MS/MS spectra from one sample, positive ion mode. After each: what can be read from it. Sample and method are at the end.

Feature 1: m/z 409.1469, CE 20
strong (>30%): 233.115 [C12H18NaO3+]
medium (5-30%): 171.080 [C12H11O+] 234.119 409.147 [C18H26NaO9+ (precursor)]
weak (<5%): 199.021 231.065 285.090 375.107
Result: Ion C18H26NaO9+, likely [M+Na]+ of C18H26O9; structure open. Confidence 0.88.

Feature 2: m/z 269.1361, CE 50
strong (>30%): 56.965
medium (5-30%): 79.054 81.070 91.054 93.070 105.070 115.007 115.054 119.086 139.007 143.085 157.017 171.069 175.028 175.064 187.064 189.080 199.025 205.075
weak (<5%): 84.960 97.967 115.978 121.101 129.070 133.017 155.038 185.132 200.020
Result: Ion formula probably C12H22NaO5+. Much of the strong signal is not assigned to this ion.

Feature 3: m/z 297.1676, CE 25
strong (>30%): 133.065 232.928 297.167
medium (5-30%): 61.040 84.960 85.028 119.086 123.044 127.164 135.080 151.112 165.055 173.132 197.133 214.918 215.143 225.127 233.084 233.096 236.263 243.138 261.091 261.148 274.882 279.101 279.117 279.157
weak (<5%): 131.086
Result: Losses from the precursor: H2O to 279.157. Fragments with one fitting formula: 135.080 C9H11O+, 131.086 C10H11+, 119.086 C9H11+, 85.028 C4H5O2+. No confident formula. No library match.

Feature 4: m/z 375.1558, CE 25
strong (>30%): 171.081 [C12H11O+] 194.081 [C10H12NO3+]
medium (5-30%): 211.945
weak (<5%): 141.018 152.071 [C8H10NO2+]
Result: Ion formula probably C19H23N2O6+. Confidence 0.69.

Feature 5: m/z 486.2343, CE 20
strong (>30%): 310.202 [C17H28NO4+] 486.234 [C23H36NO10+ (precursor)]
medium (5-30%): 85.029 [C4H5O2+] 251.128 [C14H19O4+]
weak (<5%): 73.920 121.101 148.948 178.229 190.134 230.909 261.062 262.241 273.043 292.160 293.084 293.129 310.143 310.172 337.307 351.033 398.957 437.317 441.106 461.832 468.222
Result: Ion C23H36NO10+, likely [M+H]+ of C23H35NO10; structure open. Class: Fatty Acyls. A better scan would help confirm this. Confidence 0.87.

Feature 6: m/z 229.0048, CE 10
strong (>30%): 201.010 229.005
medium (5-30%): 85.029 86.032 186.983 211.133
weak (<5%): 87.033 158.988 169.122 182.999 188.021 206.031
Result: Losses from the precursor: CO to 201.010. No confident formula. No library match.

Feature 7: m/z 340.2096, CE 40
strong (>30%): 73.029 [C3H5O2+] 89.060 [C4H9O2+]
medium (5-30%): 58.041 80.055 85.029 [C4H5O2+] 87.044 [C4H7O2+] 91.058 117.070 [C9H9+] 126.091 [C7H12NO+] 133.086 [C6H13O3+] 145.101 [C11H13+] 193.098 195.010 237.021 257.070 281.011 281.106 299.022 299.117
weak (<5%): 73.065 119.086 [C9H11+] 176.162 177.112 179.107 [C11H15O2+] 196.216 255.128 295.098 317.128
Result: Tentatively the lipid CAR 9:0;O (C16H31NO5, [M+Na]+). This ion alone may not settle the call. Confidence 0.74.

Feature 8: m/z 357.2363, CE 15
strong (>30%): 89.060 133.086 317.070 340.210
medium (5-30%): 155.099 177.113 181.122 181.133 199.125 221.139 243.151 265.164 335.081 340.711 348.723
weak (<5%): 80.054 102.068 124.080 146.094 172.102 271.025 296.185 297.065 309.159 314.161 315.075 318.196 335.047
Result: Losses from the precursor: NH3 to 340.210. Fragments with one fitting formula: 133.086 C6H13O3+, 89.060 C4H9O2+. Possible markers: 133.086 (polyethylene glycol unit), 89.060 (polyethylene glycol unit). No confident formula. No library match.

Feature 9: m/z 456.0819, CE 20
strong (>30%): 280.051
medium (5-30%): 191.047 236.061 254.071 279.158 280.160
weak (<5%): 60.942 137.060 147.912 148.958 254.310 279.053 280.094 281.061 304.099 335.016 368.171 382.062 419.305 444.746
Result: Losses from the precursor: C6H8O6 to 280.051. Ranked ion formulas (unconfirmed): C19H23ClN3O4S2+, score 0.46. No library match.

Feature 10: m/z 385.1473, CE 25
strong (>30%): 209.115 [C10H18NaO3+]
medium (5-30%): 213.055 [C13H9O3+] 271.989 287.984 289.999 385.148 [C16H26NaO9+ (precursor)]
weak (<5%): 76.966 115.023 122.886 141.018 145.008 145.101 172.989 191.106 191.144 [C13H19O+] 199.021 209.154 214.918 219.882 239.022 273.064 305.994 307.796 321.066 327.046 353.858 367.015 367.108
Result: Ion C16H26NaO9+, likely [M+Na]+ of C16H26O9; structure open. A better scan would help confirm this. Confidence 0.91.

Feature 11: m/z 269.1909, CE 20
strong (>30%): 269.190 [C19H25O+ (precursor)]
medium (5-30%): 85.065 [C5H9O+] 189.055 209.133 [C16H17+ (C3H8O lost)] 213.128 [C15H17O+ (C4H8 lost)] 227.144 [C16H19O+ (C3H6 lost)] 245.889 246.887 251.179 [C19H23+ (H2O lost)]
weak (<5%): 57.070 [C4H9+] 81.070 [C6H9+] 95.086 [C7H11+] 117.974 121.101 [C9H13+] 123.117 [C9H15+] 146.001 147.081 [C10H11O+] 159.117 [C12H15+] 169.102 [C13H13+] 175.028 185.133 [C14H17+ (C5H8O lost)] 187.112 [C13H15O+ (C6H10 lost)] 205.075 241.195 [C18H25+ (CO lost)] 243.128 251.128 251.201 255.201
Result: Ion formula probably C19H25O+. Confidence 0.54.

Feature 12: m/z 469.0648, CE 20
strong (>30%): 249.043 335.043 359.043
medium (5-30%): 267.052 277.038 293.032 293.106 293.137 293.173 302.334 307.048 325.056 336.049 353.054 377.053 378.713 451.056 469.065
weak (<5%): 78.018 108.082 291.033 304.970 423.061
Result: Losses from the precursor: C6H8O6 to 293.032. Ranked ion formulas (unconfirmed): C23H14N2NaO8+, score 0.13. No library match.

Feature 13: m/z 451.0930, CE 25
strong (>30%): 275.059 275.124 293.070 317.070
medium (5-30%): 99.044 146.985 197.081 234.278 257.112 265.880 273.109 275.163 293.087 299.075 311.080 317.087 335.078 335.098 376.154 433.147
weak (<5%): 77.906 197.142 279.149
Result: Fragments with one fitting formula: 99.044 C5H7O2+. Ranked ion formulas (unconfirmed): C21H18F3N2O4S+, score 0.49. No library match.

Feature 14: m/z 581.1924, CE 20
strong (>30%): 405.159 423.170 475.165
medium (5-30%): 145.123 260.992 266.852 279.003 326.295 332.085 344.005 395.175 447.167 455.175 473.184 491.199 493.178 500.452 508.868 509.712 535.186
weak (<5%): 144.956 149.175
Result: Losses from the precursor: CH2O2 to 535.186, C6H8O6 to 405.159. Fragments with one fitting formula: 145.123 C8H17O2+. Ranked ion formulas (unconfirmed): C25H33N4O10S+, score 0.21. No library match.

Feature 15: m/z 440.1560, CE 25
strong (>30%): 201.091 [C13H13O2+] 215.071 [C13H11O3+] 247.097 [C14H15O4+]
medium (5-30%): 141.018 [C6H5O4+] 440.158 [C20H26NO10+ (precursor)]
weak (<5%): 101.891 114.066 264.123
Result: Ion C20H26NO10+, likely [M+NH4]+ of C20H22O10; structure open. Confidence 0.88.

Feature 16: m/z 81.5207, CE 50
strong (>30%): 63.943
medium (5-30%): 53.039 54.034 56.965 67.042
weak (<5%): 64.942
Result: No confident formula. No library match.

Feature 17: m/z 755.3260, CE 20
strong (>30%): 466.234 [C26H35NaO6+•] 642.266 [C32H43NaO12+•]
medium (5-30%): 341.149 517.181
weak (<5%): 51.009 51.975 82.072 126.862 178.229 191.913 342.873 465.268 466.195 480.115 551.543 574.522 591.390 634.737 675.451
Result: Ion formula probably C38H52NaO14+. A better scan would help confirm this. Confidence 0.76.

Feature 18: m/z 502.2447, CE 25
strong (>30%): 157.065 [C11H9O+] 326.212 [C21H28NO2+] 502.245 [C27H36NO8+ (precursor)]
medium (5-30%): 93.070 [C7H9+] 129.070 [C10H9+] 175.076 [C11H11O2+] 188.107 [C12H14NO+]
weak (<5%): 79.055 103.039 [C4H7O3+] 121.101 [C9H13+] 159.081 186.092 195.080 204.103 308.202
Result: Ion C27H36NO8+, likely [M+H]+ of C27H35NO8; structure open. Confidence 0.84.

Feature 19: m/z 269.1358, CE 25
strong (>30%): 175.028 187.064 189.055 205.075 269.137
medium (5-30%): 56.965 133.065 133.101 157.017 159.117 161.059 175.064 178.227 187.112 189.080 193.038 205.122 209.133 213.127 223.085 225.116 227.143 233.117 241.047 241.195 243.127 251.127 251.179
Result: Fragments with one fitting formula: 159.117 C12H15+, 133.101 C10H13+. No confident formula. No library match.

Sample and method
Organism listed for the study: Homo sapiens
Title: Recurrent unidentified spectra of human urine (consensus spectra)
